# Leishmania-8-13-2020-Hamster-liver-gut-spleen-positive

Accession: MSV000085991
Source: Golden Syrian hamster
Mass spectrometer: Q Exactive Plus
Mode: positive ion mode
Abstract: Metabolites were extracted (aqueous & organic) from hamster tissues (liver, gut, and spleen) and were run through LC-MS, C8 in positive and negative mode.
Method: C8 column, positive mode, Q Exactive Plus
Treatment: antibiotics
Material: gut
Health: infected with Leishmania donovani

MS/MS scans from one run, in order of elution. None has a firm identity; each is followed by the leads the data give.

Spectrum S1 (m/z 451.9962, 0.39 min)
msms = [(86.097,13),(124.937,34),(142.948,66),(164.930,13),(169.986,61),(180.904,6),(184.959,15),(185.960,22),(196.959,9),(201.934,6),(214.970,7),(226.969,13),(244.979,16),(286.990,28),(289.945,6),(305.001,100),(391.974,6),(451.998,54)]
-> Likely inorganic or metal-containing ion. Estimated probability 0.80.

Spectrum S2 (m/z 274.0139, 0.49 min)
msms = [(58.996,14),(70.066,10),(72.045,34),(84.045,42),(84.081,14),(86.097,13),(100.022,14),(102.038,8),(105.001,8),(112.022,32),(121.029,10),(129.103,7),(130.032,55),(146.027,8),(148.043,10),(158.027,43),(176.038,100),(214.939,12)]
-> Neutral losses: H3PO4 to 176.038. Low-mass fragments fit 84.045 C4H6NO+, 72.045 C3H6NO+, 70.066 C4H8N+. Candidate ion formulas, none certain: C6H13NO7PS+ (82% of fragment height); C8H13KNO5S+ (90% of fragment height).

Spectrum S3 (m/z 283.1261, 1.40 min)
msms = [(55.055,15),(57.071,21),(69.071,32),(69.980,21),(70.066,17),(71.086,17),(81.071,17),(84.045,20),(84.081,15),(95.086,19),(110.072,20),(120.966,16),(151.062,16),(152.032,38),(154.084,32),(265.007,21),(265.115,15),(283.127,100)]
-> Neutral losses: C5H7NO3 to 154.084. Low-mass fragments fit 95.086 C7H11+, 84.081 C5H10N+, 84.045 C4H6NO+, 81.071 C6H9+, 71.086 C5H11+, 70.066 C4H8N+, 69.071 C5H9+, 57.071 C4H9+, 55.055 C4H7+. Candidate ion formulas, none certain: C11H20N2NaO5+ (67% of fragment height).

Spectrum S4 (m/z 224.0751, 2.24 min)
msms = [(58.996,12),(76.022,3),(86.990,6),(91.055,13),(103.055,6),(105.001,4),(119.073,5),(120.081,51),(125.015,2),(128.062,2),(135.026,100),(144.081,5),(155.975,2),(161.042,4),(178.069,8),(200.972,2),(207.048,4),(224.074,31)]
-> Ion C11H14NO2S+, likely [M+H]+ of C11H13NO2S; structure open. Likely class: Carboxylic acids and derivatives. Estimated probability 0.87.
Peak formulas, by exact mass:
  58.996 C2H3S+
  86.990 C3H3OS+
  91.055 C7H7+
  103.055 C8H7+
  120.081 C8H10N+
  135.026 C8H7S+ loss of C3H7NO2
  144.081 C10H10N+ loss of CH4O2S
  178.069 C10H12NS+ loss of CH2O2
  207.048 C11H11O2S+ loss of NH3
  224.074 precursor
Chance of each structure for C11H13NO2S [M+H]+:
  20% 2-(4-methylphenyl)-1,3-thiazolidine-4-carboxylic acid, Cc1ccc(C2NC(C(=O)O)CS2)cc1
  6% 2-benzyl-1,3-thiazolidine-4-carboxylic acid, O=C(O)C1CSC(Cc2ccccc2)N1
  74% something else

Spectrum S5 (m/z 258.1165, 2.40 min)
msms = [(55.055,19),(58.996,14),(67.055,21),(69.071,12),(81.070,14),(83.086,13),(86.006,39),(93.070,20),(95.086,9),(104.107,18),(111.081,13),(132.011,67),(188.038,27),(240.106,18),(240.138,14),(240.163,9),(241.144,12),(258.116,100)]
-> Ion formula probably C12H20NO3S+. Another ion of the same compound would help confirm this. Estimated probability 0.59.
Peak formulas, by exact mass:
  55.055 C4H7+
  58.996 C2H3S+
  67.055 C5H7+
  69.071 C5H9+
  81.070 C6H9+
  83.086 C6H11+
  86.006 C3H4NS+
  93.070 C7H9+
  95.086 C7H11+
  104.107 C5H14NO+
  111.081 C7H11O+
  132.011 C4H6NO2S+
  188.038 C7H10NO3S+ loss of C5H10
  240.106 C12H18NO2S+ loss of H2O
  258.116 precursor

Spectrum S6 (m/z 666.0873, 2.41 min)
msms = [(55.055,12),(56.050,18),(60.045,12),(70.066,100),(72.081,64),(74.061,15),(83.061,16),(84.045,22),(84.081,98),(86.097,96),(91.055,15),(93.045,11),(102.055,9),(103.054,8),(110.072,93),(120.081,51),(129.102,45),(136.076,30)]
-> Low-mass fragments fit 120.081 C8H10N+, 110.072 C5H8N3+, 103.054 C8H7+, 102.055 C4H8NO2+, 93.045 C5H5N2+, 91.055 C7H7+, 86.097 C5H12N+, 84.081 C5H10N+, 84.045 C4H6NO+, 83.061 C4H7N2+, 74.061 C3H8NO+, 72.081 C4H10N+, 70.066 C4H8N+, 60.045 C2H6NO+, 56.050 C3H6N+, 55.055 C4H7+.

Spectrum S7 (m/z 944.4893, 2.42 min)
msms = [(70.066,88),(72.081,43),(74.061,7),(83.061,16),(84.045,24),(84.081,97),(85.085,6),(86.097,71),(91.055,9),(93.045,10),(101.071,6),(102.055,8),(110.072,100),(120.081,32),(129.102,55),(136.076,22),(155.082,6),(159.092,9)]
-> Low-mass fragments fit 159.092 C10H11N2+, 120.081 C8H10N+, 110.072 C5H8N3+, 102.055 C4H8NO2+, 101.071 C4H9N2O+, 93.045 C5H5N2+, 91.055 C7H7+, 86.097 C5H12N+, 84.081 C5H10N+, 84.045 C4H6NO+, 83.061 C4H7N2+, 74.061 C3H8NO+, 72.081 C4H10N+, 70.066 C4H8N+.

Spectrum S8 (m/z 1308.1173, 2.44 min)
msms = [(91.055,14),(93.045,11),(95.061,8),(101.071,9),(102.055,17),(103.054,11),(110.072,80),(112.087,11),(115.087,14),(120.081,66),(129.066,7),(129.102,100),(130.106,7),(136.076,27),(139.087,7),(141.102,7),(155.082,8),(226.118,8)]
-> Low-mass fragments fit 139.087 C7H11N2O+, 129.066 C5H9N2O2+, 120.081 C8H10N+, 115.087 C5H11N2O+, 112.087 C5H10N3+, 110.072 C5H8N3+, 103.054 C8H7+, 102.055 C4H8NO2+, 101.071 C4H9N2O+, 95.061 C5H7N2+, 93.045 C5H5N2+, 91.055 C7H7+.

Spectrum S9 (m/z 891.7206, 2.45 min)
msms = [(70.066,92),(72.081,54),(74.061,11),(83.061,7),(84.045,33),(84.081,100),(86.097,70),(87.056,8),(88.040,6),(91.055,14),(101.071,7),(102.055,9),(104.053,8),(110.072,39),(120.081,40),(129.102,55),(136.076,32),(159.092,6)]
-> Low-mass fragments fit 159.092 C10H11N2+, 120.081 C8H10N+, 110.072 C5H8N3+, 102.055 C4H8NO2+, 101.071 C4H9N2O+, 91.055 C7H7+, 88.040 C3H6NO2+, 87.056 C3H7N2O+, 86.097 C5H12N+, 84.081 C5H10N+, 84.045 C4H6NO+, 83.061 C4H7N2+, 74.061 C3H8NO+, 72.081 C4H10N+, 70.066 C4H8N+.

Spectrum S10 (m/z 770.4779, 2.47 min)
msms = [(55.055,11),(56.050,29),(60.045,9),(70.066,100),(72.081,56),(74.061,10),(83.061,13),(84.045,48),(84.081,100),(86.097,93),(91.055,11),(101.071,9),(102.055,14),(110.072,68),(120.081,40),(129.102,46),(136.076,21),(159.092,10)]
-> Low-mass fragments fit 159.092 C10H11N2+, 120.081 C8H10N+, 110.072 C5H8N3+, 102.055 C4H8NO2+, 101.071 C4H9N2O+, 91.055 C7H7+, 86.097 C5H12N+, 84.081 C5H10N+, 84.045 C4H6NO+, 83.061 C4H7N2+, 74.061 C3H8NO+, 72.081 C4H10N+, 70.066 C4H8N+, 60.045 C2H6NO+, 56.050 C3H6N+, 55.055 C4H7+.

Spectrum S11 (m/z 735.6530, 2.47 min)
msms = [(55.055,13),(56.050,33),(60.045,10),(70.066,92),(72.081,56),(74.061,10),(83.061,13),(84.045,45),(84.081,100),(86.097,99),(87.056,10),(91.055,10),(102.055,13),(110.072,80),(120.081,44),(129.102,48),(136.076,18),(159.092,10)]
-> Low-mass fragments fit 159.092 C10H11N2+, 120.081 C8H10N+, 110.072 C5H8N3+, 102.055 C4H8NO2+, 91.055 C7H7+, 87.056 C3H7N2O+, 86.097 C5H12N+, 84.081 C5H10N+, 84.045 C4H6NO+, 83.061 C4H7N2+, 74.061 C3H8NO+, 72.081 C4H10N+, 70.066 C4H8N+, 60.045 C2H6NO+, 56.050 C3H6N+, 55.055 C4H7+.

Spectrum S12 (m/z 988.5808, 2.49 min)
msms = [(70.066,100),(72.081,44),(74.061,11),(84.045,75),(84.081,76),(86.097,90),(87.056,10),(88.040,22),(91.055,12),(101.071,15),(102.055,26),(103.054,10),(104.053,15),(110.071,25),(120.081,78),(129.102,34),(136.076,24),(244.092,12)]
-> Low-mass fragments fit 120.081 C8H10N+, 110.071 C5H8N3+, 103.054 C8H7+, 102.055 C4H8NO2+, 101.071 C4H9N2O+, 91.055 C7H7+, 88.040 C3H6NO2+, 87.056 C3H7N2O+, 86.097 C5H12N+, 84.081 C5H10N+, 84.045 C4H6NO+, 74.061 C3H8NO+, 72.081 C4H10N+, 70.066 C4H8N+.

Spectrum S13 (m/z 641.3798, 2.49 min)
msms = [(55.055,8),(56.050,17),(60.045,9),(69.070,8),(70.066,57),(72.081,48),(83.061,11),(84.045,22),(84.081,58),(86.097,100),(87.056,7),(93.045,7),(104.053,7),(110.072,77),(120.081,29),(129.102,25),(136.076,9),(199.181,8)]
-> Low-mass fragments fit 120.081 C8H10N+, 110.072 C5H8N3+, 93.045 C5H5N2+, 87.056 C3H7N2O+, 86.097 C5H12N+, 84.081 C5H10N+, 84.045 C4H6NO+, 83.061 C4H7N2+, 72.081 C4H10N+, 70.066 C4H8N+, 69.070 C5H9+, 60.045 C2H6NO+, 56.050 C3H6N+, 55.055 C4H7+.

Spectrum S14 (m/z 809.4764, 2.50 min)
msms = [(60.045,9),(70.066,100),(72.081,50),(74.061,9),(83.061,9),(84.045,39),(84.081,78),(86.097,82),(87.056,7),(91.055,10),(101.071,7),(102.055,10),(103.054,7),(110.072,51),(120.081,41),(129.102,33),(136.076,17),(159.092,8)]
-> Low-mass fragments fit 159.092 C10H11N2+, 120.081 C8H10N+, 110.072 C5H8N3+, 103.054 C8H7+, 102.055 C4H8NO2+, 101.071 C4H9N2O+, 91.055 C7H7+, 87.056 C3H7N2O+, 86.097 C5H12N+, 84.081 C5H10N+, 84.045 C4H6NO+, 83.061 C4H7N2+, 74.061 C3H8NO+, 72.081 C4H10N+, 70.066 C4H8N+, 60.045 C2H6NO+.

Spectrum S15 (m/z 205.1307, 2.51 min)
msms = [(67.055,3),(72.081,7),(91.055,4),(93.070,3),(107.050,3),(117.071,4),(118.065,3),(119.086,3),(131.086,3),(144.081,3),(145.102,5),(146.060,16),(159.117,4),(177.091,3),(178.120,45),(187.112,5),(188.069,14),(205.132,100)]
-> Ion formula probably C10H18N2NaO+. Estimated probability 0.77.
Peak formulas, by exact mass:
  67.055 C5H7+
  72.081 C4H10N+
  91.055 C7H7+
  93.070 C7H9+
  107.050 C7H7O+ loss of C3H11N2Na
  117.071 C9H9+ loss of CH9N2NaO
  118.065 C8H8N+ loss of C2H10NNaO
  119.086 C9H11+ loss of CH7N2NaO
  131.086 C10H11+ loss of H7N2NaO
  178.120 C9H17NNaO+ loss of HCN
  205.132 precursor

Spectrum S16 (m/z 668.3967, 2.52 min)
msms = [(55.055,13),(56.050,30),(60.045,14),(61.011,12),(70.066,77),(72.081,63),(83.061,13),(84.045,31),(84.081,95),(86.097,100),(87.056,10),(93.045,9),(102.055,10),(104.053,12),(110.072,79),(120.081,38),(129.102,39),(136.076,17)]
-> Low-mass fragments fit 120.081 C8H10N+, 110.072 C5H8N3+, 102.055 C4H8NO2+, 93.045 C5H5N2+, 87.056 C3H7N2O+, 86.097 C5H12N+, 84.081 C5H10N+, 84.045 C4H6NO+, 83.061 C4H7N2+, 72.081 C4H10N+, 70.066 C4H8N+, 60.045 C2H6NO+, 56.050 C3H6N+, 55.055 C4H7+.

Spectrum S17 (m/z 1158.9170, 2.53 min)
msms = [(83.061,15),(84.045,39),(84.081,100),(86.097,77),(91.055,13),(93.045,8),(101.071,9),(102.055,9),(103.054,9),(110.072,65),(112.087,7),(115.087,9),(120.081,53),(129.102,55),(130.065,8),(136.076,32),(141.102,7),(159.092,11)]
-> Low-mass fragments fit 159.092 C10H11N2+, 130.065 C9H8N+, 120.081 C8H10N+, 115.087 C5H11N2O+, 112.087 C5H10N3+, 110.072 C5H8N3+, 103.054 C8H7+, 102.055 C4H8NO2+, 101.071 C4H9N2O+, 93.045 C5H5N2+, 91.055 C7H7+, 86.097 C5H12N+, 84.081 C5H10N+, 84.045 C4H6NO+, 83.061 C4H7N2+.

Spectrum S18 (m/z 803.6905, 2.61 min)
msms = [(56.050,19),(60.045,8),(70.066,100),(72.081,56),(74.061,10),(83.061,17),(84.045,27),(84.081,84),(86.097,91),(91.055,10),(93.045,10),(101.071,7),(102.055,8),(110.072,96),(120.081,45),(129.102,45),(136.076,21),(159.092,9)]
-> Low-mass fragments fit 159.092 C10H11N2+, 120.081 C8H10N+, 110.072 C5H8N3+, 102.055 C4H8NO2+, 101.071 C4H9N2O+, 93.045 C5H5N2+, 91.055 C7H7+, 86.097 C5H12N+, 84.081 C5H10N+, 84.045 C4H6NO+, 83.061 C4H7N2+, 74.061 C3H8NO+, 72.081 C4H10N+, 70.066 C4H8N+, 60.045 C2H6NO+, 56.050 C3H6N+.

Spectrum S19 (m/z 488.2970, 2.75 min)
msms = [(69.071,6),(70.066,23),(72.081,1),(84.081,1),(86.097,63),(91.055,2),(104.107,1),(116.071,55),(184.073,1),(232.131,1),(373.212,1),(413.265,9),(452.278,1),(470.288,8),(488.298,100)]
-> [M+Na]+ of C26H43NO6; best candidate, uncertain: glycocholic acid, CC(CCC(=O)NCC(=O)O)C1CCC2C3C(O)CC4CC(O)CCC4(C)C3CC(O)C12C. Likely class: Steroids and steroid derivatives. Another ion of the same compound would help confirm this. Estimated probability 0.60.
Peak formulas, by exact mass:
  69.071 C5H9+
  70.066 C4H8N+
  86.097 C5H12N+
  116.071 C5H10NO2+
  413.265 C24H38NaO4+ loss of C2H5NO2
  470.288 C26H41NNaO5+ loss of H2O
  488.298 precursor

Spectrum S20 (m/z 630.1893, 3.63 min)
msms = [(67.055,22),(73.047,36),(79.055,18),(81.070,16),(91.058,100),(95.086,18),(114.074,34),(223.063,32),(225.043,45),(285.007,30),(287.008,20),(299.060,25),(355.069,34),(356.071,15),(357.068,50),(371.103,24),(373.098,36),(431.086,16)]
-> Low-mass fragments fit 95.086 C7H11+, 81.070 C6H9+, 79.055 C6H7+, 67.055 C5H7+.

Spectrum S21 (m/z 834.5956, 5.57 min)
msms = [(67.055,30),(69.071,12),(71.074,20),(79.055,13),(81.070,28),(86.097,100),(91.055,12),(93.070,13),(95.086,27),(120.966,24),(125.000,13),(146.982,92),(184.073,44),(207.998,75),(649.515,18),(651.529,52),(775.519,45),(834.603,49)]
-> Ion C46H86NNaO8P+, likely [M+Na]+ of C46H86NO8P; structure open. Likely class: Glycerophospholipids. Estimated probability 0.81.
Peak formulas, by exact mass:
  67.055 C5H7+
  69.071 C5H9+
  79.055 C6H7+
  81.070 C6H9+
  86.097 C5H12N+
  91.055 C7H7+
  93.070 C7H9+
  95.086 C7H11+
  146.982 C2H5NaO4P+
  207.998 C3H8NNaO6P+
  834.603 precursor

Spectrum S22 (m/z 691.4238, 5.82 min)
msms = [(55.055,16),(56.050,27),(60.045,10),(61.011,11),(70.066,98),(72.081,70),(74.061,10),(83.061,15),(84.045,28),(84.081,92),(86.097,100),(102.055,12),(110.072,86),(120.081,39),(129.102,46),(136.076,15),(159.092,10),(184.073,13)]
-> Low-mass fragments fit 159.092 C10H11N2+, 136.076 C8H10NO+, 120.081 C8H10N+, 110.072 C5H8N3+, 102.055 C4H8NO2+, 86.097 C5H12N+, 84.081 C5H10N+, 84.045 C4H6NO+, 83.061 C4H7N2+, 74.061 C3H8NO+, 72.081 C4H10N+, 70.066 C4H8N+, 60.045 C2H6NO+, 56.050 C3H6N+, 55.055 C4H7+.

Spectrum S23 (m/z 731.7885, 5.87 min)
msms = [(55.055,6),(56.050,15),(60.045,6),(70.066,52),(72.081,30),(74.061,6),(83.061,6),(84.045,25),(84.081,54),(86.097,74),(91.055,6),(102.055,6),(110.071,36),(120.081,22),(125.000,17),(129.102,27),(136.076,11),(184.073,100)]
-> Low-mass fragments fit 120.081 C8H10N+, 110.071 C5H8N3+, 102.055 C4H8NO2+, 91.055 C7H7+, 86.097 C5H12N+, 84.081 C5H10N+, 84.045 C4H6NO+, 83.061 C4H7N2+, 74.061 C3H8NO+, 72.081 C4H10N+, 70.066 C4H8N+, 60.045 C2H6NO+, 56.050 C3H6N+, 55.055 C4H7+.

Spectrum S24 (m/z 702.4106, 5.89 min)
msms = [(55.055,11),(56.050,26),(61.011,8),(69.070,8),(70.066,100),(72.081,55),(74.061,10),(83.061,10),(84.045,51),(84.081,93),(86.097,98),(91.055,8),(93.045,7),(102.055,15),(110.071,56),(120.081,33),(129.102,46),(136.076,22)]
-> Low-mass fragments fit 120.081 C8H10N+, 110.071 C5H8N3+, 102.055 C4H8NO2+, 93.045 C5H5N2+, 91.055 C7H7+, 86.097 C5H12N+, 84.081 C5H10N+, 84.045 C4H6NO+, 83.061 C4H7N2+, 74.061 C3H8NO+, 72.081 C4H10N+, 70.066 C4H8N+, 69.070 C5H9+, 56.050 C3H6N+, 55.055 C4H7+.

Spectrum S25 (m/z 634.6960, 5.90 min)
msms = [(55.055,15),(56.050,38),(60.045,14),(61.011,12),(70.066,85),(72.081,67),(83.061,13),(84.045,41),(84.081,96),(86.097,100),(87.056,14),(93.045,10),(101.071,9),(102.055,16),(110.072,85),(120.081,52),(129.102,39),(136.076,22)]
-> Low-mass fragments fit 120.081 C8H10N+, 110.072 C5H8N3+, 102.055 C4H8NO2+, 101.071 C4H9N2O+, 93.045 C5H5N2+, 87.056 C3H7N2O+, 86.097 C5H12N+, 84.081 C5H10N+, 84.045 C4H6NO+, 83.061 C4H7N2+, 72.081 C4H10N+, 70.066 C4H8N+, 60.045 C2H6NO+, 56.050 C3H6N+, 55.055 C4H7+. Candidate ion formulas, none certain: C42H88N3+ (63% of fragment height).
